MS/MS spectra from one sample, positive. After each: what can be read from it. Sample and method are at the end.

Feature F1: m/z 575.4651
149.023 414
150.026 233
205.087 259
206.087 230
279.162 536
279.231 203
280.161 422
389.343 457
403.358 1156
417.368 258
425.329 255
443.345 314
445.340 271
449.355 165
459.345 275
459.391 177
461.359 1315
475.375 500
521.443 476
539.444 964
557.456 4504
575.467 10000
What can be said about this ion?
Neutral losses: H2O to 557.456, 2 H2O to 539.444. RT 160 s.

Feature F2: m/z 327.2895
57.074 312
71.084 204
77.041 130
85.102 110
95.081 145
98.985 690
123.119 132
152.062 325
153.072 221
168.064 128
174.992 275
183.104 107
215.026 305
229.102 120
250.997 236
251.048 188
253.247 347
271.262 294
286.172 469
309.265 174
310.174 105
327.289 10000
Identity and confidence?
Best ion formula, uncertain: C20H39O3+. This ion alone may not settle the call. RT 195 s.

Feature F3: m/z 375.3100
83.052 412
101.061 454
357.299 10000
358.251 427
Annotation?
C21H43O5+; most likely C21H42O5 as [M+H]+. No structure assigned. This scan alone may not settle the call. (p = 0.92). RT 154 s.
Structure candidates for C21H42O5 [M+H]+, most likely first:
  [3-hydroxy-2,2-bis(hydroxymethyl)propyl] hexadecanoate, CCCCCCCCCCCCCCCC(=O)OCC(CO)(CO)CO, p=18%
  none of these, p=82%
Peak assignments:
  357.299 C21H41O4+ (H2O lost)

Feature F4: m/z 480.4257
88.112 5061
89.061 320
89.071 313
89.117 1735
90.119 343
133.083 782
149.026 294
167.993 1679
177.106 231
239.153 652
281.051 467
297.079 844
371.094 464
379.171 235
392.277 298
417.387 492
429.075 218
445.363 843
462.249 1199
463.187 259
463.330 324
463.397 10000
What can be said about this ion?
Best ion formula, uncertain: C26H58NO6+. (p = 0.89). RT 214 s.
Peak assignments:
  463.397 C26H55O6+ (NH3 lost)

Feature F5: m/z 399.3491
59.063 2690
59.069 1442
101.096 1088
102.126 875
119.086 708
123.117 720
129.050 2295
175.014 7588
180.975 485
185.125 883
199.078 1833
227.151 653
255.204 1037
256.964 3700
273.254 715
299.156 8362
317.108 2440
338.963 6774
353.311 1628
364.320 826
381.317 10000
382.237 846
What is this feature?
By mass alone: 123.117 C9H15+, 119.086 C9H11+, 101.096 C6H13O+. RT 201 s.

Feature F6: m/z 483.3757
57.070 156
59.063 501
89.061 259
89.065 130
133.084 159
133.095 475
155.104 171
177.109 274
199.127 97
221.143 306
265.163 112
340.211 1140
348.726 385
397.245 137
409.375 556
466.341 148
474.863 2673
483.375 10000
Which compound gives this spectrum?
Neutral losses: C2H2O3 to 409.375. By mass alone: 57.070 C4H9+. RT 231 s.

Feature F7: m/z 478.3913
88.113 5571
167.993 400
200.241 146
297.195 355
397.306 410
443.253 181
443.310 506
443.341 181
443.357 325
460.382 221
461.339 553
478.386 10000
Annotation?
Best ion formula, uncertain: C29H52NO4+. This scan alone may not settle the call. RT 173 s.

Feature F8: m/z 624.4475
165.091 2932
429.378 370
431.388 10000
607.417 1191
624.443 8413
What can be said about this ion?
Formula candidates: C35H62NO8+ 0.86. Top candidate: [M+NH4]+ of C35H58O8. If C35H62NO8+: peaks explained: 607.417 C35H59O8+, 431.388 C29H51O2+, 165.091 C10H13O2+. RT 194 s.

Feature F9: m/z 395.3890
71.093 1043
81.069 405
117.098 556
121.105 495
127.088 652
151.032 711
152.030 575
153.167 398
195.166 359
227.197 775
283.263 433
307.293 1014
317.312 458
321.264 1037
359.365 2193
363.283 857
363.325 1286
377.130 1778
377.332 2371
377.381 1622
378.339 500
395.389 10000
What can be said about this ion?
By mass alone: 81.069 C6H9+. RT 224 s.

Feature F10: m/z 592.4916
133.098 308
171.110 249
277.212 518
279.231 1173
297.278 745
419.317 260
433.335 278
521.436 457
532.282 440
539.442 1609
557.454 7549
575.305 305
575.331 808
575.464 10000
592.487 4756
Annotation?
C36H66NO5+; most likely C36H62O5 as [M+NH4]+. No structure assigned. (p = 0.88). RT 189 s.
Peak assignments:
  592.487 C36H66NO5+ (precursor)
  575.464 C36H63O5+ (NH3 lost)
  557.454 C36H61O4+ (H2O + NH3 lost)
  521.436 C36H57O2+ (H9NO3 lost)
  297.278 C19H37O2+
  279.231 C18H31O2+

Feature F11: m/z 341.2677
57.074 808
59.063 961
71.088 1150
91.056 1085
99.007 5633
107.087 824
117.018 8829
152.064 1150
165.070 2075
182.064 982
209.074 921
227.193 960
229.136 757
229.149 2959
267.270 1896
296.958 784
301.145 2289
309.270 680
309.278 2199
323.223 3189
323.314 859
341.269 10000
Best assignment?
C20H37O4+; most likely C20H36O4 as [M+H]+. No structure assigned. RT 208 s.

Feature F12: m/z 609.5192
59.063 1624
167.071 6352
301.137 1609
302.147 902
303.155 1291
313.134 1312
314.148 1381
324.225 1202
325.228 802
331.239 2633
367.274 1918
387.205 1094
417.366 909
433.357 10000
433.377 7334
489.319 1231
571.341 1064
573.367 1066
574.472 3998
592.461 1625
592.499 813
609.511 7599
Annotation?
Best ion formula, uncertain: C36H69N2O5+. This ion alone may not settle the call. RT 191 s.

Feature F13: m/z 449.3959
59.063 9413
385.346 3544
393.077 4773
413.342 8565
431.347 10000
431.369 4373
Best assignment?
Best ion formula, uncertain: C24H53N2O5+. This ion alone may not settle the call. RT 157 s.

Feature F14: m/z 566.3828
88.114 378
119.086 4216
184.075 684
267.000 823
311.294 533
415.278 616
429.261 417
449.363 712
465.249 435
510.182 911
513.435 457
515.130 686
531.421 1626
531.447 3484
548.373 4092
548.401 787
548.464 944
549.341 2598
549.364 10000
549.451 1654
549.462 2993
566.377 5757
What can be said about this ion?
Neutral losses: H2O to 548.373. By mass alone: 119.086 C9H11+. RT 212 s.

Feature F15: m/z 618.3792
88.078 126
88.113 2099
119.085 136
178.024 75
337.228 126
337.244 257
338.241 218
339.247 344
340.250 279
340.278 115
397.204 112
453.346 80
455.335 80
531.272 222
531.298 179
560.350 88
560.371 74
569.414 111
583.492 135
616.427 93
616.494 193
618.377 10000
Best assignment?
By mass alone: 119.085 C9H11+, 88.113 C5H14N+. RT 171 s.

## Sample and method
Method: positive mode QTOF
Run type: pooled QC
Title: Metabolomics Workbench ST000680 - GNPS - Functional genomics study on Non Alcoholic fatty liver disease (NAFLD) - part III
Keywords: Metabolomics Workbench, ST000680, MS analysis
